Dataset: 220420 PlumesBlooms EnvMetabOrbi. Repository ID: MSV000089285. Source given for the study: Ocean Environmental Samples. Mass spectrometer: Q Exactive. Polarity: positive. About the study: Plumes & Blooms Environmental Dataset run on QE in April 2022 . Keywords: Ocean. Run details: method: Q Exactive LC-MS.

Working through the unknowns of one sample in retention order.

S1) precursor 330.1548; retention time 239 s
189.091 28 C12H13O2+
217.086 24 C13H13O3+
231.102 26 C14H15O3+
235.097 30 C13H15O4+
249.113 57 C14H17O4+
267.122 35 C14H19O5+
277.106 48 C15H17O5+
295.080 21
295.117 100
313.127 57
Annotation: Likely formula C15H20O7 ([M+NH4]+, ion C15H24NO7+).

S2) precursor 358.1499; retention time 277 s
89.060 48 C4H9O2+
127.075 24 C7H11O2+
179.071 39 C10H11O3+
277.107 24 C15H17O5+
277.143 28
295.118 29 C15H19O6+
305.138 100
323.112 48 C16H19O7+
323.149 39
341.123 31 C16H21O8+
Annotation: Likely formula C16H20O8 ([M+NH4]+, ion C16H24NO8+).

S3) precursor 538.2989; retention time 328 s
89.060 92 C4H9O2+
107.026 74 C4H8ClO+
109.065 21 C7H9O+
133.086 69 C6H13O3+
151.052 57 C6H12ClO2+
170.118 100 C9H16NO2+
195.079 44 C8H16ClO3+
202.144 31 C10H20NO3+
485.177 22
521.202 19
Annotation: Composition C22H49ClNO11+; not identified further. This scan alone may not settle the call.

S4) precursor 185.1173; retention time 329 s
79.055 23 C6H7+
81.070 15 C6H9+
83.049 4 C5H7O+
83.086 35 C6H11+
93.070 10 C7H9+
97.101 100 C7H13+
107.086 37 C8H11+
125.096 56 C8H13O+
135.081 10 C9H11O+
153.091 7 C9H13O2+
Annotation: Tentatively COC(=O)CCCCCCCC(=O)O (C10H18O4, [M+H-H2O]+).
Candidates for C10H18O4 [M+H-H2O]+, with the chance of each: COC(=O)CCCCCCCC(=O)O 60%; Sebacic acid, O=C(O)CCCCCCCCC(=O)O 6%; not listed 34%

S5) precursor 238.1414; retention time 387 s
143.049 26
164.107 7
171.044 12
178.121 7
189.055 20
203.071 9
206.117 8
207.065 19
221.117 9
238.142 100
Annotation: Composition C11H21NNaO3+; not identified further. Another ion of the same compound would help confirm this.

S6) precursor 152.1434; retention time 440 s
81.070 7 C6H9+
93.070 11 C7H9+
96.081 6 C6H10N+
101.025 7
107.086 9 C8H11+
107.960 8
124.076 6
129.021 15
135.117 11 C10H15+
152.143 100 C10H18N+ precursor
Annotation: Composition C10H18N+; not identified further.

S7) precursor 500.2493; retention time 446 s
85.029 100 C4H5O2+
97.028 31 C5H5O2+
117.091 37 C6H13O2+
127.039 53 C6H7O3+
145.050 56 C6H9O4+
373.166 26 C21H25O6+
387.182 30
405.145 27
433.191 37
451.205 25
Annotation: Likely formula C24H34O10 ([M+NH4]+, ion C24H38NO10+).

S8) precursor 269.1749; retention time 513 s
83.049 9 C5H7O+
111.044 100 C6H7O2+
119.086 8 C9H11+
121.101 16 C9H13+
143.071 7 C7H11O3+
159.117 16 C12H15+
201.127 6 C14H17O+
207.138 58 C13H19O2+
219.138 13 C14H19O2+
233.154 7 C15H21O2+
Annotation: Likely formula C15H24O4 ([M+H]+, ion C15H25O4+).

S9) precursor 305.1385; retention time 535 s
109.065 5 C7H9O+
109.101 7 C8H13+
227.183 6
228.187 16
245.117 47 C15H17O3+
257.267 16
259.169 5
273.112 100 C16H17O4+
287.164 5
305.139 5 C17H21O5+ precursor
Annotation: Likely formula C17H20O5 ([M+H]+, ion C17H21O5+).

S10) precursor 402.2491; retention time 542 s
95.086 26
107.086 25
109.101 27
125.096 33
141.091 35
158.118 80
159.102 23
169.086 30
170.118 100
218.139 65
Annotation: Candidate ion formulas, none certain: C20H36NO7+ (score 0.86, explains 97%). If C20H36NO7+: main product ions: 218.139 C10H20NO4+, 170.118 C9H16NO2+, 169.086 C9H13O3+, 159.102 C8H15O3+, 158.118 C8H16NO2+, 141.091 C8H13O2+, 125.096 C8H13O+, 109.101 C8H13+, 107.086 C8H11+, 95.086 C7H11+. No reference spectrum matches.

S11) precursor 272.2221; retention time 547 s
88.114 37
107.087 6
123.044 8 C7H7O2+
124.112 9 C8H14N+
152.107 26
170.118 53 C9H16NO2+
223.133 9
237.185 5 C15H25O2+
240.196 100 C14H26NO2+
272.222 20 C15H30NO3+ precursor
Annotation: Likely formula C15H29NO3 ([M+H]+, ion C15H30NO3+).

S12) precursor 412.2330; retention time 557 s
183.186 34
303.159 22 C18H23O4+
317.175 29 C19H25O4+
335.185 20 C19H27O5+
345.170 29 C20H25O5+
349.321 39
363.180 39 C20H27O6+
367.332 100
377.196 25 C21H29O6+
395.208 23 C21H31O7+
Annotation: Likely formula C21H30O7 ([M+NH4]+, ion C21H34NO7+).

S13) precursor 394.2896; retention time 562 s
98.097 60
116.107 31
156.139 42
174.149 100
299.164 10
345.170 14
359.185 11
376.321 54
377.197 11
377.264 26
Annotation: Losses from the precursor: NH3 to 377.264. By mass alone: 174.149 C9H20NO2+, 156.139 C9H18NO+, 116.107 C6H14NO+, 98.097 C6H12N+. No formula scored well. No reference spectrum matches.

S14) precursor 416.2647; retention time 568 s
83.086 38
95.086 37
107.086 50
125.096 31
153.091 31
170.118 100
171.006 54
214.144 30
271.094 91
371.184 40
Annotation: By mass alone: 170.118 C9H16NO2+, 125.096 C8H13O+, 107.086 C8H11+, 95.086 C7H11+, 83.086 C6H11+. No formula scored well. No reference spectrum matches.

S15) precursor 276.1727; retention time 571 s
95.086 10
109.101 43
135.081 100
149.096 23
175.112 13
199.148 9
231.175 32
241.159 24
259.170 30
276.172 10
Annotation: By mass alone: 149.096 C10H13O+, 135.081 C9H11O+, 109.101 C8H13+, 95.086 C7H11+. No formula scored well. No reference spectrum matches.

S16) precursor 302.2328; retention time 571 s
81.070 43 C6H9+
95.086 53 C7H11+
109.101 47 C8H13+
119.086 50 C9H11+
169.105 100
193.122 59
215.110 65
235.170 57 C15H23O2+
253.143 91
253.180 80 C15H25O3+
Annotation: Best ion formula, uncertain: C16H32NO4+.

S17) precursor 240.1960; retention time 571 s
81.070 18 C6H9+
95.085 34 C7H11+
100.112 72 C6H14N+
126.128 23 C8H16N+
167.155 32
177.164 20 C13H21+
194.191 46 C13H24N+
198.185 17 C12H24NO+
199.188 82
240.196 100 C14H26NO2+ precursor
Annotation: Composition C14H26NO2+; not identified further.

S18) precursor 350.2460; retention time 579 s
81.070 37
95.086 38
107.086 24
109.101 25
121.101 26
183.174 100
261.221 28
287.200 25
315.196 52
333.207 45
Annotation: By mass alone: 121.101 C9H13+, 109.101 C8H13+, 107.086 C8H11+, 95.086 C7H11+, 81.070 C6H9+. No formula scored well. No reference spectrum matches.

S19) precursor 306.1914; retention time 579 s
81.070 10 C6H9+
95.086 8 C7H11+
97.101 13 C7H13+
107.086 8 C8H11+
109.101 8 C8H13+
125.096 21 C8H13O+
183.175 100 C12H23O+
203.128 38 C10H19O4+
229.123 10
289.179 14
Annotation: Best ion formula, uncertain: C14H28NO6+.

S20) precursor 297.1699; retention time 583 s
95.086 27 C7H11+
101.060 71 C5H9O2+
121.101 26 C9H13+
129.055 100 C6H9O3+
137.096 27 C9H13O+
205.123 70 C13H17O2+
227.107 27 C15H15O2+
233.117 75 C14H17O3+
237.146 25
265.144 27 C15H21O4+
Annotation: Likely formula C16H24O5 ([M+H]+, ion C16H25O5+).

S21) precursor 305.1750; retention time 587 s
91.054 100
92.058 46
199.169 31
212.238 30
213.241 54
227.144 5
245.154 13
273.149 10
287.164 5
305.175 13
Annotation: Composition C18H25O4+; not identified further.

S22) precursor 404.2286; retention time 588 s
109.101 9 C8H13+
115.039 52 C5H7O3+
149.133 12 C11H17+
165.091 70 C10H13O2+
193.086 49 C11H13O3+
197.118 11 C11H17O3+
225.112 100 C12H17O4+
227.164 19 C13H23O3+
253.107 95
369.207 10
Annotation: Likely formula C19H30O8 ([M+NH4]+, ion C19H34NO8+).

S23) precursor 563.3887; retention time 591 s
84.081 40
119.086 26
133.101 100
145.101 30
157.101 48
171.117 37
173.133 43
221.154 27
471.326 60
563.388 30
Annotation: By mass alone: 173.133 C13H17+, 171.117 C13H15+, 157.101 C12H13+, 145.101 C11H13+, 133.101 C10H13+, 119.086 C9H11+, 84.081 C5H10N+. No formula scored well. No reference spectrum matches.

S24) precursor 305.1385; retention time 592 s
91.054 3
92.058 1
119.086 1
199.169 12
213.241 2
231.138 2
245.154 2
273.112 100 C16H17O4+
273.146 3
305.139 10 C17H21O5+ precursor
Annotation: Best ion formula, uncertain: C17H21O5+.

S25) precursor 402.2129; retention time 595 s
95.086 12 C7H11+
99.044 100 C5H7O2+
107.086 10 C8H11+
109.101 12 C8H13+
113.060 10 C6H9O2+
119.086 11 C9H11+
133.101 10 C10H13+
144.066 10
303.160 10 C18H23O4+
335.189 11
Annotation: Best ion formula, uncertain: C19H32NO8+.
Candidates for C19H28O8 [M+NH4]+, with the chance of each: Artesunate, CC1CCC2C(C)C(OC(=O)CCC(=O)O)OC3OC4(C)CCC1C32OO4 16%; CC1CCC2C(C)C(OC(=O)COCC(=O)O)OC3OC4(C)CCC1C32O4 5%; CC1C(OC(=O)CCC(=O)O)OC2OC3(C)CCC4(OO3)C(C)CCC1C24 4%; not listed 75%

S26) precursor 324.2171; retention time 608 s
201.164 5 C15H21+
205.122 7 C13H17O2+
219.175 9 C15H23O+
247.133 10 C15H19O3+
247.170 18 C16H23O2+
264.168 7
279.196 100 C17H27O3+
289.216 6
292.163 11
307.191 6 C18H27O4+
Annotation: Likely formula C18H26O4 ([M+NH4]+, ion C18H30NO4+).

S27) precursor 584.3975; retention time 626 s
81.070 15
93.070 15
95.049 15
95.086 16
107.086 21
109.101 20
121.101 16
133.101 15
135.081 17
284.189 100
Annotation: By mass alone: 135.081 C9H11O+, 133.101 C10H13+, 121.101 C9H13+, 109.101 C8H13+, 107.086 C8H11+, 95.086 C7H11+, 95.049 C6H7O+, 93.070 C7H9+, 81.070 C6H9+. No formula scored well. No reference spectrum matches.

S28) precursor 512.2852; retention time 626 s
81.070 53 C6H9+
95.086 47 C7H11+
107.085 31 C8H11+
109.101 41 C8H13+
119.086 30 C9H11+
123.080 31 C8H11O+
221.153 33 C14H21O2+
225.112 100 C12H17O4+
315.279 31
395.207 64 C21H31O7+
Annotation: Best ion formula, uncertain: C26H42NO9+.

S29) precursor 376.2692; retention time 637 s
81.070 29 C6H9+
83.086 38 C6H11+
101.060 28 C5H9O2+
111.081 31 C7H11O+
125.096 37 C8H13O+
129.055 45 C6H9O3+
139.112 57 C9H15O+
189.112 100 C9H17O4+
199.169 35 C12H23O2+
203.128 44 C10H19O4+
Annotation: Best ion formula, uncertain: C19H38NO6+.

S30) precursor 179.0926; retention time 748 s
95.061 22 C5H7N2+
97.040 25 C4H5N2O+
110.071 5 C5H8N3+
120.056 5 C6H6N3+
122.072 5 C6H8N3+
137.082 100 C6H9N4+
138.066 6 C6H8N3O+
138.103 5
162.103 5
179.093 19 C8H11N4O+ precursor
Annotation: Likely formula C8H10N4O ([M+H]+, ion C8H11N4O+).

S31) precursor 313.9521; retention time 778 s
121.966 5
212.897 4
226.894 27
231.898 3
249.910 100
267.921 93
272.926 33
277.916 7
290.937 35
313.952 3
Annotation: Likely inorganic or metal-containing ion.

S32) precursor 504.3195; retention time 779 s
85.101 13 C6H13+
89.060 77 C4H9O2+
133.086 48 C6H13O3+
151.097 3
177.112 9 C8H17O4+
195.123 3
239.149 21 C10H23O6+
257.248 8 C16H33O2+
301.274 3
407.337 100 C22H47O6+
Annotation: [M+NH4]+ of C22H46O9S; a weak lead is C12-alkyl-5-ethoxy-sulfate, CCCCCCCCCCCCOCCOCCOCCOCCOCCOS(=O)(=O)O or something close to it.
Candidates for C22H46O9S [M+NH4]+, with the chance of each: C12-alkyl-5-ethoxy-sulfate, CCCCCCCCCCCCOCCOCCOCCOCCOCCOS(=O)(=O)O 43%; not listed 57%

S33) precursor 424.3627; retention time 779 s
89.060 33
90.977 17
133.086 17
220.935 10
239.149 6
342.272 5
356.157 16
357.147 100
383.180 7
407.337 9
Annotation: Composition C22H50NO6+; not identified further. Some main peaks are unassigned, so the spectrum may be mixed.
